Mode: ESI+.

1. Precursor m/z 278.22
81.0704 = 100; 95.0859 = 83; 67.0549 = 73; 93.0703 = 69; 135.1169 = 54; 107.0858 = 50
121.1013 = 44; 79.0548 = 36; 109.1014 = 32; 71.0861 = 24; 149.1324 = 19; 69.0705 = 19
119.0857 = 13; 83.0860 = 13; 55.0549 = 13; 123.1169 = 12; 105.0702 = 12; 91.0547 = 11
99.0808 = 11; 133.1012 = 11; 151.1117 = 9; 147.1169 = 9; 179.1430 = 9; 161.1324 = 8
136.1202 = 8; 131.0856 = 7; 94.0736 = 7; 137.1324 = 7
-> Tentative composition C18H29O2+. What was isolated is the M+1 isotope of that ion. Estimated probability 0.86. Retention 349 s.

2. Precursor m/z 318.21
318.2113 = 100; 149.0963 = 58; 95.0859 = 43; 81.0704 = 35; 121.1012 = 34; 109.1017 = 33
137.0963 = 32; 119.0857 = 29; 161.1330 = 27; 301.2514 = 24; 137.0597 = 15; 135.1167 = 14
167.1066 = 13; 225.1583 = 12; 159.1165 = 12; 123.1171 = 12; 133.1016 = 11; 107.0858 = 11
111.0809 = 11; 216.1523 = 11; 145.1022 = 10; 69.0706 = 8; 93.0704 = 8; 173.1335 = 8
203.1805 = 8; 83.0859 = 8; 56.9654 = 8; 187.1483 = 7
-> Small ions: 123.1171 C9H15+, 111.0809 C7H11O+, 109.1017 C8H13+, 107.0858 C8H11+, 95.0859 C7H11+, 93.0704 C7H9+, 83.0859 C6H11+, 81.0704 C6H9+, 69.0706 C5H9+. Retention 350 s.

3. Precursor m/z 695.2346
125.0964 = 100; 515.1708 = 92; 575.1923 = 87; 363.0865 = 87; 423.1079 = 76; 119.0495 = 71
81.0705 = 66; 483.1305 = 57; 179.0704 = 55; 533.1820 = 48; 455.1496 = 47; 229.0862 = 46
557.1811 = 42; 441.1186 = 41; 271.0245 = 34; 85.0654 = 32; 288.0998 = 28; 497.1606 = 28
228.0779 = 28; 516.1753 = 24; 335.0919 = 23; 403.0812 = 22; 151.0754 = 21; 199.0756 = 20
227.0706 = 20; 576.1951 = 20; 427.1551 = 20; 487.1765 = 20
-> Small ions: 125.0964 C8H13O+, 85.0654 C5H9O+, 81.0705 C6H9+. Retention 350 s.

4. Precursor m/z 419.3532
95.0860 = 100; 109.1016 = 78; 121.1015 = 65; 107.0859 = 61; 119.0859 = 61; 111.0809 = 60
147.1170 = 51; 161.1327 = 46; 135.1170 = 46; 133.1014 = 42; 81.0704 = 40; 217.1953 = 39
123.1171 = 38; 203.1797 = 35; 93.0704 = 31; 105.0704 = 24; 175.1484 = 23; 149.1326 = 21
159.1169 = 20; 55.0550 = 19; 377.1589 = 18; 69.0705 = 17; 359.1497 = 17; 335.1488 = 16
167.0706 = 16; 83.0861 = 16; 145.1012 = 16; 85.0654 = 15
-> Small ions: 161.1327 C12H17+, 159.1169 C12H15+, 149.1326 C11H17+, 147.1170 C11H15+, 145.1012 C11H13+, 133.1014 C10H13+, 123.1171 C9H15+, 119.0859 C9H11+, 111.0809 C7H11O+, 109.1016 C8H13+, 107.0859 C8H11+, 105.0704 C8H9+, 95.0860 C7H11+, 93.0704 C7H9+, 85.0654 C5H9O+, 83.0861 C6H11+, 81.0704 C6H9+, 69.0705 C5H9+, 55.0550 C4H7+. Retention 350 s.

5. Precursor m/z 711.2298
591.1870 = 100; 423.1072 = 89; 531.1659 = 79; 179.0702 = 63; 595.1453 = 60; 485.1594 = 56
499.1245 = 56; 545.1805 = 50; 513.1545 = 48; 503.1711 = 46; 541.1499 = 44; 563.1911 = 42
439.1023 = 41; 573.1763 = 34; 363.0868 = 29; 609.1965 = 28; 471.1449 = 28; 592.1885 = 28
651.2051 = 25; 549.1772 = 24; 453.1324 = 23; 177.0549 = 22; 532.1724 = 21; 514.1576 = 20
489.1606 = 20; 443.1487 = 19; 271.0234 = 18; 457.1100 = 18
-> No confident match or formula. Retention 351 s.

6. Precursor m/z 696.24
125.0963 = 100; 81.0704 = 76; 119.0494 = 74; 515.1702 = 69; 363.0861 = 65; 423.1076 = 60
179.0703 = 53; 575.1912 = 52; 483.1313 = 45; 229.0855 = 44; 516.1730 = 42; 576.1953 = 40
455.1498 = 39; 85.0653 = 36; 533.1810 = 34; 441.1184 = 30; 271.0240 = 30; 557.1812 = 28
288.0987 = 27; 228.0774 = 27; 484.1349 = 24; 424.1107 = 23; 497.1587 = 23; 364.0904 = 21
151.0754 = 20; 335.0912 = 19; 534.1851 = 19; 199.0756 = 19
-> Small ions: 125.0963 C8H13O+, 85.0653 C5H9O+, 81.0704 C6H9+. Retention 351 s.

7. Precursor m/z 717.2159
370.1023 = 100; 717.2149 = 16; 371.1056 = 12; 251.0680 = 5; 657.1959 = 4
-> No confident match or formula. Retention 351 s.

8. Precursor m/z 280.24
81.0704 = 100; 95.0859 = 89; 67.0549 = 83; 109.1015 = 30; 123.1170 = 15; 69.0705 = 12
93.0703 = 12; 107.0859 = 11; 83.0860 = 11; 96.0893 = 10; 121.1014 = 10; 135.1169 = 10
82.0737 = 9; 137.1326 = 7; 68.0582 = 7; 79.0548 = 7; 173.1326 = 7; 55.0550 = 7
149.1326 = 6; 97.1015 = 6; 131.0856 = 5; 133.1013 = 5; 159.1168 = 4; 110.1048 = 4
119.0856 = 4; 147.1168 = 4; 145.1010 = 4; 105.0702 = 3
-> Small ions: 149.1326 C11H17+, 137.1326 C10H17+, 123.1170 C9H15+, 109.1015 C8H13+, 107.0859 C8H11+, 97.1015 C7H13+, 95.0859 C7H11+, 93.0703 C7H9+, 83.0860 C6H11+, 81.0704 C6H9+, 79.0548 C6H7+, 69.0705 C5H9+, 67.0549 C5H7+, 55.0550 C4H7+. Retention 351 s.

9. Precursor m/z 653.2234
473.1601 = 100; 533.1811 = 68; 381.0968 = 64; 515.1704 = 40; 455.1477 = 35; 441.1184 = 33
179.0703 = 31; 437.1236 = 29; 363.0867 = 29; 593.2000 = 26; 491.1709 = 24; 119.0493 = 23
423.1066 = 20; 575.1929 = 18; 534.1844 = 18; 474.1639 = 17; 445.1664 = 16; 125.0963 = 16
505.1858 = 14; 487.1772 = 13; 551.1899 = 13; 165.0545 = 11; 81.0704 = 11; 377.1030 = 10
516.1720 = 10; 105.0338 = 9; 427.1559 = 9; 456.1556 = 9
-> Small ions: 125.0963 C8H13O+, 81.0704 C6H9+. Retention 351 s.

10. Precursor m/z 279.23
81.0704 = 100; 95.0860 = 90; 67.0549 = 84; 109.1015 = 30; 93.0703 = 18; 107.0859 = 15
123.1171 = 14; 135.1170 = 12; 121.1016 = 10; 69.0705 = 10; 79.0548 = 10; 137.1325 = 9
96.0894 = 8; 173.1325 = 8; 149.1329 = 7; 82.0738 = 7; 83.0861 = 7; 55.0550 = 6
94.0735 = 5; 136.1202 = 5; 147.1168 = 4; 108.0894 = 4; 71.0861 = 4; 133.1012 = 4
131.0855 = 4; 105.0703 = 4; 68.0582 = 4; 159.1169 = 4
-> Small ions: 137.1325 C10H17+, 83.0861 C6H11+, 79.0548 C6H7+, 69.0705 C5H9+, 67.0549 C5H7+, 55.0550 C4H7+. Retention 351 s.

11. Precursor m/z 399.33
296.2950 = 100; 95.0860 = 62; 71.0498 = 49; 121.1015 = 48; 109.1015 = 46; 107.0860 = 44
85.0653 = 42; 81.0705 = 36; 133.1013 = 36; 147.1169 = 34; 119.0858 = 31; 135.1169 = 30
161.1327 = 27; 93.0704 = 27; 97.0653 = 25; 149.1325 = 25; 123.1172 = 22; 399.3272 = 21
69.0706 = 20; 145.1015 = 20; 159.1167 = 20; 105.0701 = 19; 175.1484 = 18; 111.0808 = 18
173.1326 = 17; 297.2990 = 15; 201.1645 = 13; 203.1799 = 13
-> Small ions: 173.1326 C13H17+, 161.1327 C12H17+, 159.1167 C12H15+, 149.1325 C11H17+, 147.1169 C11H15+, 145.1015 C11H13+, 133.1013 C10H13+, 123.1172 C9H15+, 119.0858 C9H11+, 111.0808 C7H11O+, 109.1015 C8H13+, 107.0860 C8H11+, 105.0701 C8H9+, 97.0653 C6H9O+, 95.0860 C7H11+, 93.0704 C7H9+, 85.0653 C5H9O+, 81.0705 C6H9+, 71.0498 C4H7O+, 69.0706 C5H9+. Retention 352 s.

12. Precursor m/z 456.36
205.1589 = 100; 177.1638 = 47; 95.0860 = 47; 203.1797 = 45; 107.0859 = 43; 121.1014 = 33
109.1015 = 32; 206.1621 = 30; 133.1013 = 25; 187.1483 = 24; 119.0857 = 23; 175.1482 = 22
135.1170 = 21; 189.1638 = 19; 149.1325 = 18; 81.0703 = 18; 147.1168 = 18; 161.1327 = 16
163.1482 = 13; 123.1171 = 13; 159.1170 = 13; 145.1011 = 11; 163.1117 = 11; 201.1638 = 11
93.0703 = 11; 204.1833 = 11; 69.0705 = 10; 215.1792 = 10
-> Small ions: 163.1482 C12H19+, 161.1327 C12H17+, 159.1170 C12H15+, 149.1325 C11H17+, 147.1168 C11H15+, 145.1011 C11H13+, 133.1013 C10H13+, 123.1171 C9H15+, 119.0857 C9H11+, 109.1015 C8H13+, 107.0859 C8H11+, 95.0860 C7H11+, 93.0703 C7H9+, 81.0703 C6H9+, 69.0705 C5H9+. Retention 353 s.

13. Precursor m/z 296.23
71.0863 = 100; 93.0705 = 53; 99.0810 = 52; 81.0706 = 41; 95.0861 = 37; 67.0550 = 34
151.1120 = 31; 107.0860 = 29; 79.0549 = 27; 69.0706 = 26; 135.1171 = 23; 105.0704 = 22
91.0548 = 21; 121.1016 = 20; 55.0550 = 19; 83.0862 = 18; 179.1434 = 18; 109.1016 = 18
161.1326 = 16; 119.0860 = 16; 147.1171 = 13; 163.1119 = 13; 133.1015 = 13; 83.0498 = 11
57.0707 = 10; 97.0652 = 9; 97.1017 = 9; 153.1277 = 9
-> Tentatively the lipid FA 18:3;O (C18H30O3, [M+H]+). What was isolated is the M+1 isotope of that ion. Estimated probability 0.52. Retention 353 s.

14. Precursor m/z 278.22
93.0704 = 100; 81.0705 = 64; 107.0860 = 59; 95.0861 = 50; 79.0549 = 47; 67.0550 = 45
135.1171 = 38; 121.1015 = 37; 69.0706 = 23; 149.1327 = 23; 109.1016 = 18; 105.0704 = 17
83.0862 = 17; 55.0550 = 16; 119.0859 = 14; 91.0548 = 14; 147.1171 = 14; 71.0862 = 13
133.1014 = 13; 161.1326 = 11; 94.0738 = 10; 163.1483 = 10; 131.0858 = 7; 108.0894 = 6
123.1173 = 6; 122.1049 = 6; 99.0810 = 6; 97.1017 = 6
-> Tentative composition C18H29O2+. What was isolated is the M+1 isotope of that ion. Estimated probability 0.90. Retention 353 s.

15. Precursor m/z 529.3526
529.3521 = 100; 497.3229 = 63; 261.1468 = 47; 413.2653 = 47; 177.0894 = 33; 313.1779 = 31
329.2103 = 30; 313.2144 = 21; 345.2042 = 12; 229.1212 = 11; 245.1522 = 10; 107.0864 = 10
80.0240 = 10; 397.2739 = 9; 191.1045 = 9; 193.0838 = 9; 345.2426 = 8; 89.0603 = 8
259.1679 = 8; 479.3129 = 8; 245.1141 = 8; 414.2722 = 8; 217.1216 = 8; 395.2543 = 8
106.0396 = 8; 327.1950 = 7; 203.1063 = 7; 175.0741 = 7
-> Small ions: 106.0396 C5H4N3+, 89.0603 C4H9O2+, 80.0240 C3H2N3+. Retention 353 s.

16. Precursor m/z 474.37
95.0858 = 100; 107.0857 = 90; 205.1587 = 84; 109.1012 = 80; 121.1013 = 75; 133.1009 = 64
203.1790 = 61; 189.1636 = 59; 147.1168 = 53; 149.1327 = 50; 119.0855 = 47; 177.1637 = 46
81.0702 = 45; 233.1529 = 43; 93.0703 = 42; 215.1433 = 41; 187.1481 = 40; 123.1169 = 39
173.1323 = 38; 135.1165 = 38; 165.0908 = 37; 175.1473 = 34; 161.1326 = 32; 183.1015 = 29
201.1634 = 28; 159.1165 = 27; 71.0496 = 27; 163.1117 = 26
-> Small ions: 173.1323 C13H17+, 161.1326 C12H17+, 159.1165 C12H15+, 149.1327 C11H17+, 147.1168 C11H15+, 133.1009 C10H13+, 123.1169 C9H15+, 119.0855 C9H11+, 109.1012 C8H13+, 107.0857 C8H11+, 95.0858 C7H11+, 93.0703 C7H9+, 81.0702 C6H9+, 71.0496 C4H7O+. Retention 353 s.

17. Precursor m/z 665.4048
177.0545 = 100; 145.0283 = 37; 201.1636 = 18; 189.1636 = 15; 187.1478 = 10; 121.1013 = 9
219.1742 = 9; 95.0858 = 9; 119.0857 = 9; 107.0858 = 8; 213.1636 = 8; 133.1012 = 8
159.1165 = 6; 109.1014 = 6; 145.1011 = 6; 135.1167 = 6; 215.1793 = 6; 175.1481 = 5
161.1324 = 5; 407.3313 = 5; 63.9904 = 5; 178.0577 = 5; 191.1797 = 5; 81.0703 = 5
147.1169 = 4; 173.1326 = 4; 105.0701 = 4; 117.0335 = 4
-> Small ions: 161.1324 C12H17+, 159.1165 C12H15+, 145.1011 C11H13+, 133.1012 C10H13+, 119.0857 C9H11+, 109.1014 C8H13+, 107.0858 C8H11+, 95.0858 C7H11+. Retention 353 s.

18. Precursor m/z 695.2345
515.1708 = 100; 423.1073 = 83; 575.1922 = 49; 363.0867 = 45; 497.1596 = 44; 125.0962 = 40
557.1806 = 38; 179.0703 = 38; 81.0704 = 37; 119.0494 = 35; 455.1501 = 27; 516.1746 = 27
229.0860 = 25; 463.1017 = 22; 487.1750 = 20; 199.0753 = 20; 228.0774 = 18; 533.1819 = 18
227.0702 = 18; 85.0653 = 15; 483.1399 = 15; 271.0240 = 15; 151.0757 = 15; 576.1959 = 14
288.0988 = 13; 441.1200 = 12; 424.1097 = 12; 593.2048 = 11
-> Small ions: 125.0962 C8H13O+, 85.0653 C5H9O+, 81.0704 C6H9+. Retention 354 s.

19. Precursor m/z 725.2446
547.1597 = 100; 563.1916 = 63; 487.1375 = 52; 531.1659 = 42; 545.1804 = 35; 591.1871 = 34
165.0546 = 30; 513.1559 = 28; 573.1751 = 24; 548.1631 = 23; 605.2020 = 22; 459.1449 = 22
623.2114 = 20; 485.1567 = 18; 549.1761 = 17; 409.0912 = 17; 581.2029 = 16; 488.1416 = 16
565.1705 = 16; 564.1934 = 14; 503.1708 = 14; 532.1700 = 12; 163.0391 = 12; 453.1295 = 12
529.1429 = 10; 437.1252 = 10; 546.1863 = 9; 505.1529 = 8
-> Unassigned. Retention 354 s.

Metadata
Sample origin: Euphorbiaceae
Mass spectrometer: Q-Exactive Plus
Preparation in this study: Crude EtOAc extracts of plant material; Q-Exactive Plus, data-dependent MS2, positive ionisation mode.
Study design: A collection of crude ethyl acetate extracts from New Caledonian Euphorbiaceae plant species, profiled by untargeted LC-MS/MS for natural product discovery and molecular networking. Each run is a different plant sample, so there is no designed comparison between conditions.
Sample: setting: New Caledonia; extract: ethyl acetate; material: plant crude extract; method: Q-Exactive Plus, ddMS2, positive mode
Data set: New Caledonian Euphorbiaceae part1
Repository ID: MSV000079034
